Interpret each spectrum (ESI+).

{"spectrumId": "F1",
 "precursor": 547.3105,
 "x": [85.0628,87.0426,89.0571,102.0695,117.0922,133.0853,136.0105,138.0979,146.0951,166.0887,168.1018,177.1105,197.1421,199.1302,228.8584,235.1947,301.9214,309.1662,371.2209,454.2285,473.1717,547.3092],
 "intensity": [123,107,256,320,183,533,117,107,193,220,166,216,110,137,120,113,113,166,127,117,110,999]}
Ion formula probably C27H47O11+. A better scan would help confirm this. Some main peaks are unassigned, so the spectrum may be mixed. Retention 4.1 min.

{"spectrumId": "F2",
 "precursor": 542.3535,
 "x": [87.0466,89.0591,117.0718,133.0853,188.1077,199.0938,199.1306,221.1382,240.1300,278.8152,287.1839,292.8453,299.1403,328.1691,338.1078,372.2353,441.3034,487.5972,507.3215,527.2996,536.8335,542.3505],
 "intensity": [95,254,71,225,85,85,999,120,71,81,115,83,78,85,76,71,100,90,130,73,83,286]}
Ion formula probably C25H52NO11+. A better scan would help confirm this. Retention 4.1 min.

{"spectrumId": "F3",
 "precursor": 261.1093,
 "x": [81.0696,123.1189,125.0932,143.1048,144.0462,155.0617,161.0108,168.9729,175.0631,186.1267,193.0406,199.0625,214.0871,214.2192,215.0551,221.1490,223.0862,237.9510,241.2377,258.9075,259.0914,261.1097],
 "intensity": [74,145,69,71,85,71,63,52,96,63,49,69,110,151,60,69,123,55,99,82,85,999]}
Composition C13H18NaO4+; not identified further. Another ion of the same compound would help confirm this. Retention 4.1 min.

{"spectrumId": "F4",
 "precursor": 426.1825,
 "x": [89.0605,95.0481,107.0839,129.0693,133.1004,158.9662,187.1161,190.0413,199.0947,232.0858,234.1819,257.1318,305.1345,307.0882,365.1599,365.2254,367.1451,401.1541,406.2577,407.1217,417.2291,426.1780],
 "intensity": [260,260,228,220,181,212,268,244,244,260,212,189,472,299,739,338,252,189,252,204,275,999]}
Low-mass fragments fit 133.1004 C10H13+, 129.0693 C10H9+, 89.0605 C4H9O2+. Possible markers: 89.0605 (polyethylene glycol unit). Formula: undetermined. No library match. Retention 4.1 min.

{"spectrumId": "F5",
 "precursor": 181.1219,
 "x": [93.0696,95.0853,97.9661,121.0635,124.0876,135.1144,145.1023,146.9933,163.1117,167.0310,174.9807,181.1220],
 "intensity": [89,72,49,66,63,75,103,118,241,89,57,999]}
Tentatively Dihydroactinidiolide, CC1(C)CCCC2(C)OC(=O)C=C12 (C11H16O2, [M+H]+). (p = 0.52). Retention 4.1 min.
Possible structures for C11H16O2 [M+H]+ (probability): 0.52 Dihydroactinidiolide, CC1(C)CCCC2(C)OC(=O)C=C12; 0.05 3-hydroxy-3,7-dimethyl-2,3a,4,7a-tetrahydro-1H-inden-5-one, CC1=CC(=O)CC2C1CCC2(C)O; 0.04 3-methyl-1-oxaspiro[5.5]undec-3-en-2-one, CC1=CCC2(CCCCC2)OC1=O; 0.39 not listed
Peaks: 93.0696 C7H9+; 95.0853 C7H11+; 121.0635 C8H9O+; 163.1117 C11H15O+; 181.1220 C11H17O2+ precursor

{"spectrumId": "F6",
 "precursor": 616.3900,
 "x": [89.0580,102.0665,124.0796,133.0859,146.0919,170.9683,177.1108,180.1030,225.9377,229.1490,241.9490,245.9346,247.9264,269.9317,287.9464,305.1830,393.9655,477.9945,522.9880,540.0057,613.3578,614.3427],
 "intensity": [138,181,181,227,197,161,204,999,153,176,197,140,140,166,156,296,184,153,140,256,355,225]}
Ion formula probably C28H58NO13+. A better scan would help confirm this. Some main peaks are unassigned, so the spectrum may be mixed. Retention 4.1 min.

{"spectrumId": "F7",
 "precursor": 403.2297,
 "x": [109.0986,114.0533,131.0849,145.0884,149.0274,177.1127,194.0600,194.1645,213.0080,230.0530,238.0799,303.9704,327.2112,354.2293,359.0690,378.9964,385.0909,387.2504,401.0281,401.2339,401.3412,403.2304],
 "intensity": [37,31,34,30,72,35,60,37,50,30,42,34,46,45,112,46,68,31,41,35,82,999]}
Ion formula probably C24H35O3S+. A better scan would help confirm this. Retention 4.1 min.

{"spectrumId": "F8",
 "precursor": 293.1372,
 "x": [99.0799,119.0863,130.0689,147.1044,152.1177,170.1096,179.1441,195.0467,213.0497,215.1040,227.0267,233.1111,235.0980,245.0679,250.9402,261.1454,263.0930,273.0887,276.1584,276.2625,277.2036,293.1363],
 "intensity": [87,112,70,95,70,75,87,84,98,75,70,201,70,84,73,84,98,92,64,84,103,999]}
Ion formula probably C14H22NaO5+. A better scan would help confirm this. Retention 4.1 min.

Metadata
Organism or sample type: Homo sapiens
Acquired on: maXis
Preparation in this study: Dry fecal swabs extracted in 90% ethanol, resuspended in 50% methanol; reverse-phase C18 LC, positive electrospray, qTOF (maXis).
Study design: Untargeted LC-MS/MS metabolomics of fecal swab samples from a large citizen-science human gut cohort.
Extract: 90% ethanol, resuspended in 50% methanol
Material: feces
Study: AmericanGut3K dataset
Repository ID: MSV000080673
